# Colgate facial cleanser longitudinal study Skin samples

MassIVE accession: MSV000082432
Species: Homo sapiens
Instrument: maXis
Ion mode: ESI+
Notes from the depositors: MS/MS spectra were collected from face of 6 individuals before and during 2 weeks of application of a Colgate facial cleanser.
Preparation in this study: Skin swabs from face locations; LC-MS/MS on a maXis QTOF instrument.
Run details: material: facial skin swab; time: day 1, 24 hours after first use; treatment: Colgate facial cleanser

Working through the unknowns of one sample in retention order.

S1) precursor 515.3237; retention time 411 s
strong (>30%): 435.3664 [C24H51O6+ (loss of SO3)] 436.3704
medium (5-30%): 239.1477 177.1113 [C8H17O4+] 133.0873 437.3725
weak (<5%): 240.1516 89.0598 151.0968 513.3518 213.0463 313.2156 515.3186 [C24H51O9S+ precursor] 330.3083 329.2972 285.2845 178.1181 454.3391 498.3935
Tentatively CCCCCCCCCCCCCCOCCOCCOCCOCCOCCOS(=O)(=O)O or a related isomer (C24H50O9S, [M+H]+). Confidence 0.62.
Candidates for C24H50O9S [M+H]+, with the chance of each: 0.62 CCCCCCCCCCCCCCOCCOCCOCCOCCOCCOS(=O)(=O)O; 0.38 something else

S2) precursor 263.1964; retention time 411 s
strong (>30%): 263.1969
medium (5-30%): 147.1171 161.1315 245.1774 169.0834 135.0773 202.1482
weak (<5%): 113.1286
Ion formula C15H28NaO2+; adduct and structure open. This ion alone may not settle the call.

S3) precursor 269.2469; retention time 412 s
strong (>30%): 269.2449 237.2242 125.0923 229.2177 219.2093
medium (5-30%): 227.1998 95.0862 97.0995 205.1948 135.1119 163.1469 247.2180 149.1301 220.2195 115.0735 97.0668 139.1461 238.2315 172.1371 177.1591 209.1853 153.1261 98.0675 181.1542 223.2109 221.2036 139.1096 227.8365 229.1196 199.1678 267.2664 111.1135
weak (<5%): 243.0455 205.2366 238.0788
Ion formula C17H33O2+; adduct and structure open.

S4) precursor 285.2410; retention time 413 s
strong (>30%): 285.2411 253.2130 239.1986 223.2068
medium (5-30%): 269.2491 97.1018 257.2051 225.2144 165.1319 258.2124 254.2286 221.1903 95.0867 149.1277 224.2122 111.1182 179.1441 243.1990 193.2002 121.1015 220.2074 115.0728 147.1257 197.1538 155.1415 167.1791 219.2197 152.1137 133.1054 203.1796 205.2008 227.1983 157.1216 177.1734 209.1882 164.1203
Ion formula probably C17H33O3+.

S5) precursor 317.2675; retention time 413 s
strong (>30%): 299.2565 [C18H35O3+ (loss of H2O)] 225.2195 [C15H29O+ (loss of C3H8O3)]
medium (5-30%): 300.2619 95.0868 109.1009 [C8H13+] 226.2263 207.2082 243.2302 [C15H31O2+ (loss of C3H6O2)] 317.2663 [C18H37O4+ precursor] 123.1177 [C9H15+ (loss of C9H22O4)]
weak (<5%): 301.2634 149.0597 261.2419 244.2312 81.0656 227.2252 137.1296 203.1795 98.1029 111.1165 113.1286 151.1042 145.1215 218.2063 93.0683 97.0611 124.1192 127.1460 228.2262 97.0964 151.1493 284.2782 285.2696 302.2574 197.0816 262.2577
Probably MG 15:0, C18H36O4, as [M+H]+. Confidence 0.80.

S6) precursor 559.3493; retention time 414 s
strong (>30%): 479.3936 [C26H55O7+ (loss of SO3)]
medium (5-30%): 480.3968 133.0853 [C6H13O3+] 283.1745 177.1118 [C8H17O4+] 285.2769 [C18H37O2+]
weak (<5%): 481.3965 329.3017 89.0589 497.4062 221.1364 141.1599 284.1766 113.1332 195.1221 239.1458 373.3311 241.2570 286.2758 179.1272
Tentatively CCCCCCCCCCCCCCOCCOCCOCCOCCOCCOCCOS(=O)(=O)O or a related isomer (C26H54O10S, [M+H]+). Confidence 0.52.
Candidates for C26H54O10S [M+H]+, with the chance of each: 0.52 CCCCCCCCCCCCCCOCCOCCOCCOCCOCCOCCOS(=O)(=O)O; 0.48 something else

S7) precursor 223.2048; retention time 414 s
strong (>30%): 223.2039 [C15H27O+ precursor] 205.1943 [C15H25+ (loss of H2O)]
medium (5-30%): 206.1964 135.1136 121.0975 95.0836 111.0795 [C7H11O+ (loss of C8H16)] 140.1571 91.0543 [C7H7+ (loss of C8H20O)] 109.1053 163.1488 [C12H19+ (loss of C3H8O)] 111.1175 [C8H15+ (loss of C7H12O)] 125.1309 [C9H17+ (loss of C6H10O)] 177.1630 [C13H21+ (loss of C2H6O)]
weak (<5%): 97.0987 177.0580 167.1366 137.1317 [C10H17+ (loss of C5H10O)] 101.0959 [C6H13O+ (loss of C9H14)]
Ion formula C15H27O+; adduct and structure open. A better scan would help confirm this. Confidence 0.98.

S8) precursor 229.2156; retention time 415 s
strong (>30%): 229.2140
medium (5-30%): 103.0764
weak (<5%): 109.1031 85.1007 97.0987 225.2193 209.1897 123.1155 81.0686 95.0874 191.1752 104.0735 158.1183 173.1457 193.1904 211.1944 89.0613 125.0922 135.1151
Ion formula C14H29O2+; adduct and structure open. Possibly formed in the source.

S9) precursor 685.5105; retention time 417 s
strong (>30%): 685.5122 [C35H73O12+ precursor] 177.1118 [C8H17O4+] 589.4349 [C32H61O9+ (loss of C3H12O3)] 605.4047 255.2323 [C16H31O2+]
medium (5-30%): 271.2643 [C17H35O2+] 133.0845 [C6H13O3+] 503.3105 606.4024 590.4357 221.1447 117.0922 265.1665 315.2872 [C19H39O3+] 283.1749 [C12H27O7+] 256.2363 161.1143 89.0601 [C4H9O2+] 269.2488 [C17H33O2+] 327.2051 359.3125 [C21H43O4+] 591.4276 272.2622 397.2437 [C18H37O9+] 227.2355 [C15H31O+]
weak (<5%): 683.4492 603.4350 183.2133 222.1375 353.2086 [C23H29O3+] 135.1028 411.2603 [C19H39O9+] 131.0677 179.1283 [C8H19O4+] 107.0699 [C4H11O3+] 239.1488 [C10H23O6+]
Likely formula C35H72O12 ([M+H]+, ion C35H73O12+). A better scan would help confirm this. Confidence 0.86.
Candidates for C35H72O12 [M+H]+, with the chance of each: 0.16 CCCCCCCCCCCCCOCCOCCOCCOCCOCCOCCOCCOCCOCCOCCOCCO; 0.03 CC(C)CCCCCCCCCCOCCOCCOCCOCCOCCOCCOCCOCCOCCOCCOCCO; 0.81 something else

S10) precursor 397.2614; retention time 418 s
strong (>30%): 107.0703 [C4H11O3+] 187.0269 [C4H11O6S+]
medium (5-30%): 317.3039 [C19H41O3+ (loss of SO3)] 318.3084
weak (<5%): 89.0586 193.1222 296.2957 85.0987 205.0343 395.3293 379.3294 109.0991 108.0759 339.2430 228.1698 197.1511 319.3085 141.1613 191.1458 211.2399 255.2659 121.1058 175.0075 212.2436 341.1324 143.0763
Tentatively 2-(2-pentadecoxyethoxy)ethyl hydrogen sulfate, CCCCCCCCCCCCCCCOCCOCCOS(=O)(=O)O or a related isomer (C19H40O6S, [M+H]+). Confidence 0.61.
Candidates for C19H40O6S [M+H]+, with the chance of each: 0.61 2-(2-pentadecoxyethoxy)ethyl hydrogen sulfate, CCCCCCCCCCCCCCCOCCOCCOS(=O)(=O)O; 0.39 something else

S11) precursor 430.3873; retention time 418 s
strong (>30%): 311.2932 [C20H39O2+ (loss of C5H13NO2)] 430.3869 [C25H52NO4+ precursor]
medium (5-30%): 428.3738 312.2959
weak (<5%): 313.3046 369.2964 268.2731 85.0308 189.1664 193.1973 241.2557 85.0981 93.0743 306.2156 121.1061 317.3101 173.1386 413.3253
Tentatively bis(2-hydroxyethyl)-methyl-(2-octadecanoyloxyethyl)azanium, CCCCCCCCCCCCCCCCCC(=O)OCC[N+](C)(CCO)CCO or a related isomer (C25H52NO4, [M]+). Confidence 0.60.
Candidates, with the chance of each: 0.60 bis(2-hydroxyethyl)-methyl-(2-octadecanoyloxyethyl)azanium, CCCCCCCCCCCCCCCCCC(=O)OCC[N+](C)(CCO)CCO as [M]+; 0.04 2-(2-prop-2-enoxyethoxy)ethyl octadecanoate, C=CCOCCOCCOC(=O)CCCCCCCCCCCCCCCCC as [M+NH4]+; 0.03 2-[2-[2-(methylamino)ethoxy]ethoxy]ethyl octadecanoate, CCCCCCCCCCCCCCCCCC(=O)OCCOCCOCCNC as [M+H]+; 0.33 something else

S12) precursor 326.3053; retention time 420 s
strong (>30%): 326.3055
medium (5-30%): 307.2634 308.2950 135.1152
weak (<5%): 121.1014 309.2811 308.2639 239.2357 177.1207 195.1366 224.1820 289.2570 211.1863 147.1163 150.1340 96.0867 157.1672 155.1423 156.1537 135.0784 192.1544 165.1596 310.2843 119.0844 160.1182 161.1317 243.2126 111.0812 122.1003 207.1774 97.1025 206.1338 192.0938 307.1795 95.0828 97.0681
Ion formula C20H40NO2+; adduct and structure open.

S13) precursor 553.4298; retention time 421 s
strong (>30%): 553.4272 [C29H61O9+ precursor] 177.1126 [C8H17O4+] 133.0871 [C6H13O3+] 371.2253 [C16H35O9+ (loss of C13H26)] 471.3620
medium (5-30%): 89.0593 [C4H9O2+] 271.2638 [C17H35O2+] 221.1399 283.1747 [C12H27O7+] 372.2296 183.2089 327.2008 [C14H31O8+] 472.3672 315.2843 255.2341 117.0915 [C6H13O2+] 265.1676 107.0711 [C4H11O3+] 227.2344
weak (<5%): 205.1521 421.3562 239.1452 309.1936 178.1112 551.3503 474.3707 353.2251 256.1222 154.0831 283.2647 [C18H35O2+] 494.3651 222.0353 154.1237 377.1791 538.2819 270.1846
Ion formula probably C29H61O9+. A better scan would help confirm this. Confidence 0.77.

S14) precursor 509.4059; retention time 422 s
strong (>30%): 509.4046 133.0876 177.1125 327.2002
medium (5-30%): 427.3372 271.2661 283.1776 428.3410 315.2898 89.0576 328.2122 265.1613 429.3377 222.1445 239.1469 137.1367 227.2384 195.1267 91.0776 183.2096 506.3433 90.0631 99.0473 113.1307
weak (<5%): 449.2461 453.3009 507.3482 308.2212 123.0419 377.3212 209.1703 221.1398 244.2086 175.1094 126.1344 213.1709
Ion formula probably C27H57O8+.

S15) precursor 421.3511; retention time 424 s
strong (>30%): 421.3536 [C23H49O6+ precursor] 239.1496 [C10H23O6+ (loss of C13H26)] 133.0867
medium (5-30%): 339.2877 [C21H39O3+ (loss of C2H10O3)] 89.0596 271.2636 [C17H35O2+ (loss of C6H14O4)] 177.1122 240.1558 340.2897 151.0981
weak (<5%): 113.1333 [C8H17+] 221.1427 315.2934 85.0980 227.2385 135.1027 [C6H15O3+] 183.2103 [C13H27+] 341.2979 125.1304 377.3405 97.0994 134.0912 90.0623 227.1007 141.1755 178.1144 363.3052 419.2511 378.3252 127.0588 222.0909 151.0599 338.2196 159.1184 273.2834 404.3556
Likely formula C23H48O6 ([M+H]+, ion C23H49O6+). Confidence 0.90.
Candidates for C23H48O6 [M+H]+, with the chance of each: 0.30 2-[2-[2-[2-(2-tridecoxyethoxy)ethoxy]ethoxy]ethoxy]ethanol, CCCCCCCCCCCCCOCCOCCOCCOCCOCCO; 0.04 CC(C)CCCCCCCCCCOCCOCCOCCOCCOCCO; 0.66 something else

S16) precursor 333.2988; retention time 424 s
strong (>30%): 151.0968 [C6H15O4+ (loss of C13H26)] 333.2967 [C19H41O4+ precursor] 133.0864
medium (5-30%): 89.0592 331.2223 107.0721 97.1013 [C7H13+] 239.2435 152.1013 183.2103 [C13H27+ (loss of C6H14O4)] 271.2598
weak (<5%): 141.1644 [C10H21+ (loss of C9H20O4)] 235.1725 315.2691 134.0918 179.1073 119.0812 85.1016 227.2394 241.2423 191.1411 201.1643 114.1355 211.2500 99.1162 255.2357 273.2399 313.2686 193.1162 225.0871 272.2650 314.2814 245.2447 210.1877 331.2603 257.9173
Tentatively 2-[2-(2-tridecoxyethoxy)ethoxy]ethanol, CCCCCCCCCCCCCOCCOCCOCCO or a related isomer (C19H40O4, [M+H]+). Class: Organooxygen compounds. Confidence 0.51.
Candidates for C19H40O4 [M+H]+, with the chance of each: 0.41 2-[2-(2-tridecoxyethoxy)ethoxy]ethanol, CCCCCCCCCCCCCOCCOCCOCCO; 0.59 something else
